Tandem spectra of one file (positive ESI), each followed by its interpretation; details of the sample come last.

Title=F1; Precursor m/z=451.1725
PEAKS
ion at 60.056, 10000
ion at 81.070, 883 C6H9+
ion at 95.086, 534 C7H11+
ion at 109.102, 676 C8H13+
ion at 121.101, 682
ion at 123.044, 1802 C7H7O2+
ion at 123.117, 541 C9H15+
ion at 145.056, 478
ion at 149.133, 1443 C11H17+
ion at 163.148, 4148 C12H19+
ion at 270.087, 4734 C14H15NaO4+•
ion at 299.322, 456
ion at 366.145, 1014 C20H23NaO5+•
ion at 392.124, 5210 C21H21NaO6+•
Call: Ion formula probably C24H28NaO7+. Another ion of the same compound would help confirm this. Retention time: 271 s.

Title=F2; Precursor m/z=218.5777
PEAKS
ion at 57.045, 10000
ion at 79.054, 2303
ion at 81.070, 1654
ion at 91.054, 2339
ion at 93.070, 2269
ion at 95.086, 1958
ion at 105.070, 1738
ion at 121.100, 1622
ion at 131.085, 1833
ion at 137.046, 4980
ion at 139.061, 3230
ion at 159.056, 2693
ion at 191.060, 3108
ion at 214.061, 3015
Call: No formula scored well. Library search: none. Retention time: 225 s.

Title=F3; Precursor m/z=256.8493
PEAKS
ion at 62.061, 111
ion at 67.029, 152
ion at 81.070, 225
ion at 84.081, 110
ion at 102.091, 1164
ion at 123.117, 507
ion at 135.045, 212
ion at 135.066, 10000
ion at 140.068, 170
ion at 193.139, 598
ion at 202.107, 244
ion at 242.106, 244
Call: No formula scored well. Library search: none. Retention time: 188 s.

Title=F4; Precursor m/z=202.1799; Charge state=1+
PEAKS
ion at 55.055, 288
ion at 57.070, 191
ion at 67.054, 174
ion at 69.070, 987 C5H9+
ion at 81.070, 279
ion at 83.086, 1089 C6H11+
ion at 93.070, 303
ion at 97.065, 222
ion at 97.101, 233
ion at 107.086, 295
ion at 109.101, 225
ion at 149.132, 598 C11H17+ loss of 2 H2O + NH3
ion at 184.170, 10000 C11H22NO+ loss of H2O
ion at 202.180, 6040 C11H24NO2+ (precursor)
Call: Likely 11-aminoundecanoicacid, NCCCCCCCCCCC(=O)O or a close isomer (C11H23NO2, [M+H]+). Class: Fatty Acyls. Retention time: 190 s.
Structure candidates for C11H23NO2 [M+H]+, most likely first: 0.71 11-aminoundecanoicacid, NCCCCCCCCCCC(=O)O; 0.05 11-hydroxyundecanamide, NC(=O)CCCCCCCCCCO; 0.24 none of these

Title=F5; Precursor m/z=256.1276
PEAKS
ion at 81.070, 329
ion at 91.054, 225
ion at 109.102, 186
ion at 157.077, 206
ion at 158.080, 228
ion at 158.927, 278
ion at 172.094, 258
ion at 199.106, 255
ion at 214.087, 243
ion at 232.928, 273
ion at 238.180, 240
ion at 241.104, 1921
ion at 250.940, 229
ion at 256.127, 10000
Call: By mass alone: 91.054 C7H7+. No formula scored well. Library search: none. Retention time: 199 s.

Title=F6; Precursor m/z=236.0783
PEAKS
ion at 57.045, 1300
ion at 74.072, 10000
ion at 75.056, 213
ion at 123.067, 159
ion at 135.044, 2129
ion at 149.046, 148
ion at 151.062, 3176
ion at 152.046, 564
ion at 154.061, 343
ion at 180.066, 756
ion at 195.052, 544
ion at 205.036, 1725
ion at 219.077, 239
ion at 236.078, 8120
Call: Ion formula C9H10N5O3+; adduct and structure open. A better scan would help confirm this. Retention time: 135 s.

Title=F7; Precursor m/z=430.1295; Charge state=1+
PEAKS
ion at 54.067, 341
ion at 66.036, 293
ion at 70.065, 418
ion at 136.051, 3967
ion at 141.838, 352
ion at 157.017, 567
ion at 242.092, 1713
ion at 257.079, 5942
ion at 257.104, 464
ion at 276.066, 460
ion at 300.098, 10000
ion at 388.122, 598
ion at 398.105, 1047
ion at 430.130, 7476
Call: No formula scored well. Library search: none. Retention time: 225 s.

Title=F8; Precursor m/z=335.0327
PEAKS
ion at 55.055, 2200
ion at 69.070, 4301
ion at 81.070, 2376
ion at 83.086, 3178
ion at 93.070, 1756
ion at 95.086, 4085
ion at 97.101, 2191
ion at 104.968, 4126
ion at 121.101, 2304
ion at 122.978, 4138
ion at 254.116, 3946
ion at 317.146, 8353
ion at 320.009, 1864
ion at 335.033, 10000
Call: By mass alone: 97.101 C7H13+, 95.086 C7H11+, 93.070 C7H9+, 83.086 C6H11+, 81.070 C6H9+, 69.070 C5H9+. No formula scored well. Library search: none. Retention time: 252 s.

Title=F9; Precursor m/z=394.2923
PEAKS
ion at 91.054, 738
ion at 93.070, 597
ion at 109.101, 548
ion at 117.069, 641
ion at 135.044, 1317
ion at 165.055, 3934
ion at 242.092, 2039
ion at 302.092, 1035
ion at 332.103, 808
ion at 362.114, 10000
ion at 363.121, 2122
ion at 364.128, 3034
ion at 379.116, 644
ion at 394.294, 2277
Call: By mass alone: 109.101 C8H13+, 93.070 C7H9+, 91.054 C7H7+. No formula scored well. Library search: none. Retention time: 262 s.

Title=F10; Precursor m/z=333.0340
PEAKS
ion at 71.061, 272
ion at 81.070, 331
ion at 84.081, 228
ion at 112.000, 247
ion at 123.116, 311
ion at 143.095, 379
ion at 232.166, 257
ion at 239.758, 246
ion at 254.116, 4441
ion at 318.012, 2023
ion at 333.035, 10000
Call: By mass alone: 84.081 C5H10N+, 81.070 C6H9+, 71.061 C3H7N2+. No formula scored well. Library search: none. Retention time: 252 s.

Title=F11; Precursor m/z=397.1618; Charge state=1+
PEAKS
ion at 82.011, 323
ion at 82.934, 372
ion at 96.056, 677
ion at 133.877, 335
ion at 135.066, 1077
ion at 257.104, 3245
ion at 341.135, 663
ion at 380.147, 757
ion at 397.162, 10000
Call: By mass alone: 135.066 C6H7N4+, 96.056 C4H6N3+. Ranked ion formulas (unconfirmed): C19H21N6O4+, score 0.27. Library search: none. Retention time: 200 s.

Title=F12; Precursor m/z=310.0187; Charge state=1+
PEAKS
ion at 57.045, 1123 C2H5N2+
ion at 81.070, 355 C6H9+
ion at 181.138, 286
ion at 216.077, 1071 C11H10N3O2+ loss of CH3Br
ion at 216.253, 271
ion at 223.969, 621
ion at 230.092, 978 C12H12N3O2+ loss of HBr
ion at 231.100, 7861 C12H13N3O2+•
ion at 294.993, 335
ion at 310.018, 10000 C12H13BrN3O2+ (precursor)
Call: Ion formula probably C12H13BrN3O2+. Retention time: 213 s.

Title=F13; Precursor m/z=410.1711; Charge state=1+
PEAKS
ion at 55.055, 844 C4H7+
ion at 67.055, 494 C5H7+
ion at 83.086, 1511 C6H11+
ion at 91.054, 784 C7H7+
ion at 93.070, 478 C7H9+
ion at 95.086, 801 C7H11+
ion at 105.070, 476 C8H9+
ion at 151.088, 1159
ion at 165.086, 813
ion at 206.125, 1938
ion at 215.130, 2734 C14H17NO+•
ion at 256.108, 7021 C14H14N3O2+
ion at 311.152, 847
ion at 378.144, 10000 C21H20N3O4+ loss of CH4O
Call: Ion formula probably C22H24N3O5+. Retention time: 260 s.

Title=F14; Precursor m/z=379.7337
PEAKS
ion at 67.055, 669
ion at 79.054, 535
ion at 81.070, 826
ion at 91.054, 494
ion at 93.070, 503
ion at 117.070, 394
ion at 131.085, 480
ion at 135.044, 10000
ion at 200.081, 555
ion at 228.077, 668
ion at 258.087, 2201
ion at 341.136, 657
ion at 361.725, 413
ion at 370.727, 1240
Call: By mass alone: 93.070 C7H9+, 81.070 C6H9+, 79.054 C6H7+, 67.055 C5H7+. No formula scored well. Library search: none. Retention time: 247 s.

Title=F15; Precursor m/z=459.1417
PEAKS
ion at 122.938, 384
ion at 138.992, 381
ion at 149.023, 1315 C8H5O3+
ion at 237.110, 657
ion at 248.104, 446 C14H16O4+•
ion at 337.105, 745 C18H18NaO5+
ion at 459.142, 10000 C25H24NaO7+ (precursor)
Call: Ion formula probably C25H24NaO7+. Retention time: 286 s.

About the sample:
Source given for the study: environmental samples
MS platform: Q Exactive
Study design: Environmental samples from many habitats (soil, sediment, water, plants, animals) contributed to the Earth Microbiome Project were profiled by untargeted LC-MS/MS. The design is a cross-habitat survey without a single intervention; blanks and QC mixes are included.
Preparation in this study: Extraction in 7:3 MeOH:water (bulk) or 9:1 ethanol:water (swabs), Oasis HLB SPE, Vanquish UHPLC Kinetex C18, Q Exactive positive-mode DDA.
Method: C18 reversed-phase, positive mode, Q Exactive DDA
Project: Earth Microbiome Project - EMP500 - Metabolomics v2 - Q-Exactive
